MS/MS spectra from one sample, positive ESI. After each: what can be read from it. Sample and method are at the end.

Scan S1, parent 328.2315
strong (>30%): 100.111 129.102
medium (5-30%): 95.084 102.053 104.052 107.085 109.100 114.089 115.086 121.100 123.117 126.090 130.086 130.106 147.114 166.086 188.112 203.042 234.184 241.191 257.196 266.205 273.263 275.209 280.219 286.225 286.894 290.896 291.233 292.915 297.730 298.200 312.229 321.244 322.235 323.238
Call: Tentative composition C14H34NO7+. This spectrum alone may not be enough to confirm it. Some main peaks are unassigned, so the spectrum may be mixed. Observed at 6.6 min.

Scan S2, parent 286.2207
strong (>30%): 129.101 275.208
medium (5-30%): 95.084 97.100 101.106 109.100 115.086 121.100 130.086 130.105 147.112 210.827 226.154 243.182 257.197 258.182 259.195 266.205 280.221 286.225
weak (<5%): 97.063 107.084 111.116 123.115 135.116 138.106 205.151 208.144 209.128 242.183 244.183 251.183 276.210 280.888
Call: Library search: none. No confident formula. Small ions: 115.086 C5H11N2O+, 101.106 C5H13N2+, 97.100 C7H13+. Observed at 6.7 min.

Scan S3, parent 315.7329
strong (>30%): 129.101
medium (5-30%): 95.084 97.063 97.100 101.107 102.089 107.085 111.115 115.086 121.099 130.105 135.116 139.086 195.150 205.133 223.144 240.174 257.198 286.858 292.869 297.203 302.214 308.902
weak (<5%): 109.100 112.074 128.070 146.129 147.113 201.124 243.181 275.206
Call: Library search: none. No confident formula. Small ions: 115.086 C5H11N2O+, 111.115 C8H15+, 101.107 C5H13N2+, 97.100 C7H13+. Observed at 6.7 min.

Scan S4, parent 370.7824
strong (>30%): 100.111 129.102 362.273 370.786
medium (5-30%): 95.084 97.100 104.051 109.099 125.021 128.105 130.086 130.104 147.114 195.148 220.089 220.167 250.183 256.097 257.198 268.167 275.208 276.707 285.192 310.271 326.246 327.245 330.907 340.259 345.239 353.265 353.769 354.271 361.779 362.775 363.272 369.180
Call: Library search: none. No confident formula. Small ions: 100.111 C6H14N+, 97.100 C7H13+. Observed at 6.8 min.

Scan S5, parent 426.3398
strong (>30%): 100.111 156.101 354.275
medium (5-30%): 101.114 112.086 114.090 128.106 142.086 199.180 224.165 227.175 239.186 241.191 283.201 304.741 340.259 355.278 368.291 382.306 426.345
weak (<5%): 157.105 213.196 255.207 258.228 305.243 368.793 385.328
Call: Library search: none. No confident formula. Small ions: 100.111 C6H14N+. Observed at 6.8 min.

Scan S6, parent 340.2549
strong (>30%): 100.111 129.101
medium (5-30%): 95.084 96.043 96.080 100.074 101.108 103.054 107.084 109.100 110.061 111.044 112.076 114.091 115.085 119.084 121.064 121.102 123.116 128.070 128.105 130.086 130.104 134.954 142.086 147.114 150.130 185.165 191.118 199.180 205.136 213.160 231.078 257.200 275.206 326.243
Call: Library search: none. No confident formula. Small ions: 121.102 C9H13+, 115.085 C5H11N2O+, 101.108 C5H13N2+, 100.111 C6H14N+. Observed at 6.9 min.

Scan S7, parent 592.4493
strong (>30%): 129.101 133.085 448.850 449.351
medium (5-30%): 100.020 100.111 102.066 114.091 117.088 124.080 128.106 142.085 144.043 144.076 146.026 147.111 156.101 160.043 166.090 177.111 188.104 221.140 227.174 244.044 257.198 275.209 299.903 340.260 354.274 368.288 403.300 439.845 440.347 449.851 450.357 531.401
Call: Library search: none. No confident formula. Small ions: 100.111 C6H14N+. Observed at 6.9 min.

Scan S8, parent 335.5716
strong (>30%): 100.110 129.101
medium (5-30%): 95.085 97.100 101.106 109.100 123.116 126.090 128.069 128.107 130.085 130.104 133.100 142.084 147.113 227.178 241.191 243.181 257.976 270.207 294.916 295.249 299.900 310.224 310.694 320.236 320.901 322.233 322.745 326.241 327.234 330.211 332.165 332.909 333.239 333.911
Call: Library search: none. No confident formula. Small ions: 101.106 C5H13N2+, 100.110 C6H14N+, 97.100 C7H13+. Observed at 6.9 min.

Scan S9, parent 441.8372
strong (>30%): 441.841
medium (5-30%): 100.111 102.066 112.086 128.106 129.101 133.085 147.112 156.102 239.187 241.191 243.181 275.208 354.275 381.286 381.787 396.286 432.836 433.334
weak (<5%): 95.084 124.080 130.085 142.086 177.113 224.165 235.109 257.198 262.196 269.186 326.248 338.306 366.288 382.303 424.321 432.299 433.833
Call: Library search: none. No confident formula. Small ions: 100.111 C6H14N+. Observed at 7.0 min.

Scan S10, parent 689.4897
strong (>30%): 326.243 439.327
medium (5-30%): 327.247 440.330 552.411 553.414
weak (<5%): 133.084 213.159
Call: Ion C37H65N6O6+, likely [M+H]+ of C37H64N6O6; structure open. (p = 0.70). Observed at 7.0 min.
Ranked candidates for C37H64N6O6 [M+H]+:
- CNC(C(=O)NC(C(=O)N(C)C(C(=O)N(C)C(C(=O)N(C)C(C(=O)NCCc1ccc(O)cc1)C(C)C)C(C)C)C(C)C)C(C)C)C(C)C, p=8%
- CNC(C(=O)NC(C(=O)N(C)C(C(=O)N(C)C(C(=O)N(C)C(C(=O)NCC(O)c1ccccc1)C(C)C)C(C)C)C(C)C)C(C)C)C(C)C, p=7%
- CNC(C(=O)NC(C(=O)N(C)C(C(=O)N(C)C(C(=O)N(C)C(C(=O)NCCc1ccccc1O)C(C)C)C(C)C)C(C)C)C(C)C)C(C)C (in silico), p=5%
- CNC(C(=O)NC(C(=O)N(C)C(C(=O)N(C)C(C(=O)N(C)C(C(=O)NCCc1cccc(O)c1)C(C)C)C(C)C)C(C)C)C(C)C)C(C)C (in silico), p=3%
- not listed, p=77%

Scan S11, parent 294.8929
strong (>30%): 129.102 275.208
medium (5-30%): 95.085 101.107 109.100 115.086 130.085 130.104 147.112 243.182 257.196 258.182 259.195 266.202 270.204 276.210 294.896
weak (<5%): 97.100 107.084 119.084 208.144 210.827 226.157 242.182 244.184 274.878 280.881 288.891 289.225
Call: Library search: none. No confident formula. Observed at 7.0 min.

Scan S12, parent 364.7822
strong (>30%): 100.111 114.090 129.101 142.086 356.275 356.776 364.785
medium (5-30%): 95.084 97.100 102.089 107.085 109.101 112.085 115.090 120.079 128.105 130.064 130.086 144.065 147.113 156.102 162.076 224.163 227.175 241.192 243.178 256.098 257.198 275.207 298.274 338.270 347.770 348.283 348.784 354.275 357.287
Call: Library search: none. No confident formula. Small ions: 100.111 C6H14N+, 97.100 C7H13+. Observed at 7.0 min.

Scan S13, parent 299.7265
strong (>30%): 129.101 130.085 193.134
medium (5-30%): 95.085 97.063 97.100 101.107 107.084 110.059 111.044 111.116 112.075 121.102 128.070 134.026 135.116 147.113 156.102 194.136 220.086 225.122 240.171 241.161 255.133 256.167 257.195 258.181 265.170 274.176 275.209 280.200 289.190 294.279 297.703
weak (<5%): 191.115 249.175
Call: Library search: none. No confident formula. Small ions: 97.100 C7H13+. Observed at 7.1 min.

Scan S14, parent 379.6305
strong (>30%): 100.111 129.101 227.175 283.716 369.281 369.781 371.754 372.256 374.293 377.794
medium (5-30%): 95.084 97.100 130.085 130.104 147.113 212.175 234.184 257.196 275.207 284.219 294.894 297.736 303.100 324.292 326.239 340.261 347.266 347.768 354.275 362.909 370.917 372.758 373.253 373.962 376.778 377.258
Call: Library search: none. No confident formula. Small ions: 100.111 C6H14N+, 97.100 C7H13+. Observed at 7.1 min.

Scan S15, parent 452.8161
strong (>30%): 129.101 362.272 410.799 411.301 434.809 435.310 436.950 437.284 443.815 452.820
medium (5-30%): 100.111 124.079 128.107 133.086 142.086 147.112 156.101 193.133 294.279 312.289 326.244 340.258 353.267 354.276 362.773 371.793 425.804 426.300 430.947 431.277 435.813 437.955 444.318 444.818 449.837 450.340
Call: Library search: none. No confident formula. Losses from the precursor: H2O to 434.809, HCN to 425.804. Small ions: 100.111 C6H14N+. Observed at 7.1 min.

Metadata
Species: Photorhabdus or Xenorhabdus
Acquired on: impact
Preparation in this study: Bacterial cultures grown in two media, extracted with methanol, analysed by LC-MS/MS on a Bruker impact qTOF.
Material: bacterial culture extract
Method: Bruker impact qTOF LC-MS/MS
Extract: methanol
Dataset: PhotoXeno Thai screen
Repository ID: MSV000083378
